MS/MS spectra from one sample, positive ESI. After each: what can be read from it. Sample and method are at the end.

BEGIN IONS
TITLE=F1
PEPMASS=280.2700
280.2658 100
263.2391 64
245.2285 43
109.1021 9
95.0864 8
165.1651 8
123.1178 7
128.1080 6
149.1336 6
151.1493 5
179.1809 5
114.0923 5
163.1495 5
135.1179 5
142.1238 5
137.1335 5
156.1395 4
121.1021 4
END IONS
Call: Unknown. Retention 43.5 min.

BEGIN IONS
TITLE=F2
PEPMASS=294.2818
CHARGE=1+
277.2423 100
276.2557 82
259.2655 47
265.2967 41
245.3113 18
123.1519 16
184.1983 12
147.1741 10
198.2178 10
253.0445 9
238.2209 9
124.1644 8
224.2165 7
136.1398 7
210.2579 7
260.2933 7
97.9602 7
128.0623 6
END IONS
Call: Best ion formula, uncertain: C19H36NO+. Some main peaks are unassigned, so the spectrum may be mixed. Retention 43.6 min.

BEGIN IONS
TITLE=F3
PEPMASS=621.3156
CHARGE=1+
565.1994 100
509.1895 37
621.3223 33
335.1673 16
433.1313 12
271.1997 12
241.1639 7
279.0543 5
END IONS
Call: Composition C33H51O7P2+; not identified further. A better scan would help confirm this. Some main peaks are unassigned, so the spectrum may be mixed. Retention 43.6 min.

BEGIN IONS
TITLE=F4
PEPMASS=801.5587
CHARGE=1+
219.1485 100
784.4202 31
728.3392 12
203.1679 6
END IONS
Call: Likely formula C48H69N3O6 ([M+NH4]+, ion C48H73N4O6+). This ion alone may not settle the call. Retention 43.6 min.

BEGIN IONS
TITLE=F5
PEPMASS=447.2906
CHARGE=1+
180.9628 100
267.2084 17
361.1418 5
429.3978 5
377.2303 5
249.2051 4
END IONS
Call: Best ion formula, uncertain: C23H44O6P+. A better scan would help confirm this. Some main peaks are unassigned, so the spectrum may be mixed. Retention 43.7 min.

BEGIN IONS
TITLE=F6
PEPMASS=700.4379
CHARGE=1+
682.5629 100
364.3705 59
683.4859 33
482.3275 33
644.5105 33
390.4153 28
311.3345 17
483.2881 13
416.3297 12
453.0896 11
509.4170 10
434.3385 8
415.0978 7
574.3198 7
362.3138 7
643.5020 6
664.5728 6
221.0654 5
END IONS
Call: Best ion formula, uncertain: C42H58N3O6+. This ion alone may not settle the call. Retention 43.8 min.

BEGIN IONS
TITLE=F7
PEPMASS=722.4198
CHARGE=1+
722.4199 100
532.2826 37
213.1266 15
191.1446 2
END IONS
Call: Likely formula C42H57N3O6 ([M+Na]+, ion C42H57N3NaO6+). Likely class: Benzene and substituted derivatives. Retention 43.8 min.
Possible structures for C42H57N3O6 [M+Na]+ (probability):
- Antioxidant TH-1790, Cc1cc(C(C)(C)C)c(O)c(C)c1Cn1c(=O)n(Cc2c(C)cc(C(C)(C)C)c(O)c2C)c(=O)n(Cc2c(C)cc(C(C)(C)C)c(O)c2C)c1=O, p=0.30
- CCc1cc(Cn2c(=O)n(Cc3cc(CC)c(O)c(C(C)(C)C)c3)c(=O)n(Cc3cc(CC)c(O)c(C(C)(C)C)c3)c2=O)cc(C(C)(C)C)c1O, p=0.04
- CC(C)c1cc(Cn2c(=O)n(Cc3cc(C(C)C)c(O)c(C(C)C)c3)c(=O)n(Cc3cc(C(C)C)c(O)c(C(C)C)c3)c2=O)cc(C(C)C)c1O, p=0.04
- other, p=0.62
Annotated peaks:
- 191.1446 C13H19O+
- 213.1266 C13H18NaO+
- 532.2826 C29H39N3NaO5+
- 722.4199 C42H57N3NaO6+ precursor

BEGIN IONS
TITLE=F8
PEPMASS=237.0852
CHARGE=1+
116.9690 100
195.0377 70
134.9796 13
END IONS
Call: Probably not a sample metabolite as such: calcium adduct ion, CaC8H21O3S+. Retention 43.9 min.

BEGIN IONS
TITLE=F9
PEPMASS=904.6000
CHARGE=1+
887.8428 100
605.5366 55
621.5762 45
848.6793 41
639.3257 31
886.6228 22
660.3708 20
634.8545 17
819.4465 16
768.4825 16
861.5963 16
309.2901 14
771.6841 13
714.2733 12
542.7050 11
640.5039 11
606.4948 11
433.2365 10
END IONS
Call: Best ion formula, uncertain: C47H87NO13P+. Some main peaks are unassigned, so the spectrum may be mixed. Retention 44.1 min.

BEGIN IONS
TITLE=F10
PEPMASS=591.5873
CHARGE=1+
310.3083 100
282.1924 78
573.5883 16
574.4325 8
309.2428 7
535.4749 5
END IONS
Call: Likely formula C38H74N2O2 ([M+H]+, ion C38H75N2O2+). Retention 44.1 min.

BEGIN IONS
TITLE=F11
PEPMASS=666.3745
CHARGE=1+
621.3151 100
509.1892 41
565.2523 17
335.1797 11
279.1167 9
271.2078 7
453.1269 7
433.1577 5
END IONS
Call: Losses from the precursor: C2H7N to 621.3151. Candidate ion formulas, none certain: C35H58NO7P2+ (score 0.49, explains 100%). Retention 44.2 min.

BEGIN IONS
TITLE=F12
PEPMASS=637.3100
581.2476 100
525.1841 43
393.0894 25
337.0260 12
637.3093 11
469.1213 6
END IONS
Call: Losses from the precursor: C4H8 to 581.2476. Candidate ion formulas, none certain: C33H51O8P2+ (score 0.18, explains 100%). Retention 44.2 min.

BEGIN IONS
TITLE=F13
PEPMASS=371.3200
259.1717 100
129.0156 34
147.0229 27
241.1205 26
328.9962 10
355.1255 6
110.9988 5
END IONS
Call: Composition C22H43O4+; not identified further. A better scan would help confirm this. Some main peaks are unassigned, so the spectrum may be mixed. Retention 44.3 min.

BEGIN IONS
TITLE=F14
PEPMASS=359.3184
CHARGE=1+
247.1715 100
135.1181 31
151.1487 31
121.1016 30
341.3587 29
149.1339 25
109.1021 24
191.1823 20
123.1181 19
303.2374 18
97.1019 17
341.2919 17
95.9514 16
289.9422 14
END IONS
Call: Best ion formula, uncertain: C21H43O4+. Retention 44.3 min.

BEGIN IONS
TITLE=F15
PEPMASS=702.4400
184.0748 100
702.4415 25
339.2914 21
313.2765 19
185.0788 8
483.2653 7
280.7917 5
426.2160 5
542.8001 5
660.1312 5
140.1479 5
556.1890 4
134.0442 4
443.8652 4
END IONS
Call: Likely the lipid PS 30:3 (C36H64NO10P, [M+H]+). Retention 44.4 min.
Annotated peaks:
- 184.0748 C5H15NO4P+
- 313.2765 C19H37O3+
- 339.2914 C21H39O3+
- 702.4415 C36H65NO10P+ precursor

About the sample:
Species: Mus musculus
Acquired on: LTQ Orbitrap Velos
Preparation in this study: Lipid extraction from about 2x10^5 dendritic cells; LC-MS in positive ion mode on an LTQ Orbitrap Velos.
Material: dendritic cells
Treatment: mock inoculum
Method: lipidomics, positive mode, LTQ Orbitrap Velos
Time: 12 h
Data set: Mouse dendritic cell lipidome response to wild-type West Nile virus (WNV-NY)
